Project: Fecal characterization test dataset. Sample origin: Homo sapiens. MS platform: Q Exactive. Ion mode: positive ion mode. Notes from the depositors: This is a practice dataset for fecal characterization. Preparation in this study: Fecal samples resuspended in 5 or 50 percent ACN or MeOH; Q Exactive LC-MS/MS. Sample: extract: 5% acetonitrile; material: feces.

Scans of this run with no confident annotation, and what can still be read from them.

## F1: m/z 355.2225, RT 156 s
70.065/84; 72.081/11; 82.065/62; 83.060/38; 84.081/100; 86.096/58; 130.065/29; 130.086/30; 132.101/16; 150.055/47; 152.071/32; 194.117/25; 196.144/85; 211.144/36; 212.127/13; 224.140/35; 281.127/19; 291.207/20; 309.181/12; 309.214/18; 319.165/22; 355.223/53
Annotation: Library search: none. Formula: undetermined. Neutral losses: C2H6O to 309.181, CH2O2 + H2O to 291.207. By mass alone: 84.081 C5H10N+, 82.065 C5H8N+, 70.065 C4H8N+. Often a marker: 84.081 (lysine or pipecolate immonium), 70.065 (proline immonium); isomers are possible.

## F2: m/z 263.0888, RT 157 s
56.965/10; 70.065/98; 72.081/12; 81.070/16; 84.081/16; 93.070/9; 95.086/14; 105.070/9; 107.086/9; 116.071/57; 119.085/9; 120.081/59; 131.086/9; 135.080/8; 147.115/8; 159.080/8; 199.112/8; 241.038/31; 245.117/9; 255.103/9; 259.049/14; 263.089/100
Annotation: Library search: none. Formula: undetermined. By mass alone: 120.081 C8H10N+, 116.071 C5H10NO2+, 70.065 C4H8N+. Often a marker: 120.081 (phenylalanine immonium), 70.065 (proline immonium); isomers are possible.

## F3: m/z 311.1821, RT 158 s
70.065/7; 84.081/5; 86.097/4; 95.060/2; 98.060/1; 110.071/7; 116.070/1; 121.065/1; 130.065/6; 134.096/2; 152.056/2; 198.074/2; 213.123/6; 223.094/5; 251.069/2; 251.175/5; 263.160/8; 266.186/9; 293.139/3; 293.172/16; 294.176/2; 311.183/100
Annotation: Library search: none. Formula: undetermined. Neutral losses: H2O to 293.172. By mass alone: 110.071 C5H8N3+, 84.081 C5H10N+, 70.065 C4H8N+. Often a marker: 110.071 (histidine immonium), 84.081 (lysine or pipecolate immonium), 70.065 (proline immonium); isomers are possible.

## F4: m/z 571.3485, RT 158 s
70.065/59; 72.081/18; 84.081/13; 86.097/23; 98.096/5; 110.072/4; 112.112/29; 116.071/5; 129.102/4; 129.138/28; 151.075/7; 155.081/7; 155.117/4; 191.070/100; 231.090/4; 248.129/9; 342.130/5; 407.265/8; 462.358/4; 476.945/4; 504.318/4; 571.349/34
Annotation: C31H47N4O6+; most likely C31H46N4O6 as [M+H]+. No structure assigned. (p = 0.77)

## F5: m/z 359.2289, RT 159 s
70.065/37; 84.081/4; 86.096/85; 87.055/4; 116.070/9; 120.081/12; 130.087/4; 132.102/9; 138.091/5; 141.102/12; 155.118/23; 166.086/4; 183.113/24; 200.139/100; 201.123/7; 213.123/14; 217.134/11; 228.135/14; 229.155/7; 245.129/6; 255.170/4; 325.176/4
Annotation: [M+H]+ of C16H30N4O5; a weak lead is Asn-Leu-Ile, CCC(C)C(NC(=O)C(CC(C)C)NC(=O)C(N)CC(N)=O)C(=O)O or something close to it. (p = 0.52)

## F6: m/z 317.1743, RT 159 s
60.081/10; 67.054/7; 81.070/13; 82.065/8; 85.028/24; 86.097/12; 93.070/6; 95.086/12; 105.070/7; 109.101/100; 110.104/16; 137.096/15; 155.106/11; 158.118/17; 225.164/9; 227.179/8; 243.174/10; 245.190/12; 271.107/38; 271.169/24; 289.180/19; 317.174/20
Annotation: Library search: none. Formula: undetermined. Neutral losses: CO to 289.180, CH2O2 to 271.169, C2H2O3 to 243.174. By mass alone: 158.118 C8H16NO2+, 109.101 C8H13+, 85.028 C4H5O2+. Often a marker: 85.028 (the acylcarnitine marker); isomers are possible.

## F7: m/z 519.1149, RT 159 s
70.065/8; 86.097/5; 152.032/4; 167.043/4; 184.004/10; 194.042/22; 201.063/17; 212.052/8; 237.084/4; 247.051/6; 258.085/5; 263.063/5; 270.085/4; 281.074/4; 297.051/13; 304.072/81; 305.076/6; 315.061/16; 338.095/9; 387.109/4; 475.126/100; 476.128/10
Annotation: C20H24N4NaO9S+; most likely C20H24N4O9S as [M+Na]+. No structure assigned. This ion alone may not settle the call. (p = 0.75)

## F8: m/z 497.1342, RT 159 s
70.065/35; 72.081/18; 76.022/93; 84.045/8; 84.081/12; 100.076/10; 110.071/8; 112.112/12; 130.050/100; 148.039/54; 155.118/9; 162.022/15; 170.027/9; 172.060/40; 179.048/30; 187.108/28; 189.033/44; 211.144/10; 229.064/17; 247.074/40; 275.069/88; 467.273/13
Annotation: C20H25N4O9S+; most likely C20H24N4O9S as [M+H]+. No structure assigned. (p = 0.77)

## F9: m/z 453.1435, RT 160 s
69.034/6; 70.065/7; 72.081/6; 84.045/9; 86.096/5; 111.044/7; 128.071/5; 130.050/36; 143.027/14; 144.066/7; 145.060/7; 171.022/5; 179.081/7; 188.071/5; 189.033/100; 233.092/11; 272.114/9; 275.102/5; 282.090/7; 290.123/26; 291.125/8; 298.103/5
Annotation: C19H25N4O7S+; most likely C19H24N4O7S as [M+H]+. No structure assigned. (p = 0.71).
Ranked candidates for C19H24N4O7S [M+H]+: CC(=O)NC(CCC(=O)NC(CSC=Nc1ccccc1)C(=O)NCC(=O)O)C(=O)O (in silico): 18%; something else: 82%

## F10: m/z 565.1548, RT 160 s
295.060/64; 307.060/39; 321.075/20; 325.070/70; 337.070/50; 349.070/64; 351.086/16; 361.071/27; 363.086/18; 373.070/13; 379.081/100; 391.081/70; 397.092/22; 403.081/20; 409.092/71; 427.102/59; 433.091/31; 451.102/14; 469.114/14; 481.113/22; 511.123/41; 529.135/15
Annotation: Ion formula C26H29O14+; adduct and structure open. (p = 1.00)

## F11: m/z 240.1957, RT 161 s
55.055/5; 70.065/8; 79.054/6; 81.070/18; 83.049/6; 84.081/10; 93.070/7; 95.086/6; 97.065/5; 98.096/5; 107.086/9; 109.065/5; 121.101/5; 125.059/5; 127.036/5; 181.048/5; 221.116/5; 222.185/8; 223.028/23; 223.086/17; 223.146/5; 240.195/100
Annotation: Tentative composition C14H26NO2+. (p = 0.55)

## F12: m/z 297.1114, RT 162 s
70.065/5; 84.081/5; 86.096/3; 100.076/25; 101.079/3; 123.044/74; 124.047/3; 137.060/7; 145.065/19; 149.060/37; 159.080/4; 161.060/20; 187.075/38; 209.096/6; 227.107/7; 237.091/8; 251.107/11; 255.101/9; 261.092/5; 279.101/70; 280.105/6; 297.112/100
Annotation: C18H17O4+; most likely C18H16O4 as [M+H]+. No structure assigned. (p = 0.89).
Ranked candidates: Oc1cc(O)cc(C=CC=CC=Cc2cc(O)cc(O)c2)c1 as [M+H]+: 30%; 4'-Hydroxyenterolactone, O=C1OCC(Cc2ccc(O)c(O)c2)C1Cc1cccc(O)c1 as [M+H-H2O]+: 4%; something else: 66%

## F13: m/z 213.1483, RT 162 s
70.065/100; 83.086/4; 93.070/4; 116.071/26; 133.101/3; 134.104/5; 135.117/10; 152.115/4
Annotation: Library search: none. Formula: undetermined. By mass alone: 135.117 C10H15+.

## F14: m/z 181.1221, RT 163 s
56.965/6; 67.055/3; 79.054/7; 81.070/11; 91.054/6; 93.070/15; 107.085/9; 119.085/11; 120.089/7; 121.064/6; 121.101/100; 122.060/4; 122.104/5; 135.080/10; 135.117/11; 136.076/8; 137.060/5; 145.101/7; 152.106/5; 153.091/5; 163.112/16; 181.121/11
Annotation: C11H17O2+; most likely C11H16O2 as [M+H]+. No structure assigned. (p = 0.86)

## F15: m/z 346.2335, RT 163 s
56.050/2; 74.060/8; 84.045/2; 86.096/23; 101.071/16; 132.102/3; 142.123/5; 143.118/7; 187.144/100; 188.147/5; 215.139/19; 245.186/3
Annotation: [M+H]+ of C16H31N3O5; a weak lead is Thr-Leu-Ile, CCC(C)C(NC(=O)C(CC(C)C)NC(=O)C(N)C(C)O)C(=O)O or something close to it. Likely class: Polypeptides. (p = 0.52).
Ranked candidates for C16H31N3O5 [M+H]+: Thr-Ile-Ile, CCC(C)C(NC(=O)C(NC(=O)C(N)C(C)O)C(C)CC)C(=O)O: 13%; Thr-Ile-Leu, CCC(C)C(NC(=O)C(N)C(C)O)C(=O)NC(CC(C)C)C(=O)O: 7%; Thr-Leu-Ile, CCC(C)C(NC(=O)C(CC(C)C)NC(=O)C(N)C(C)O)C(=O)O: 5%; something else: 75%
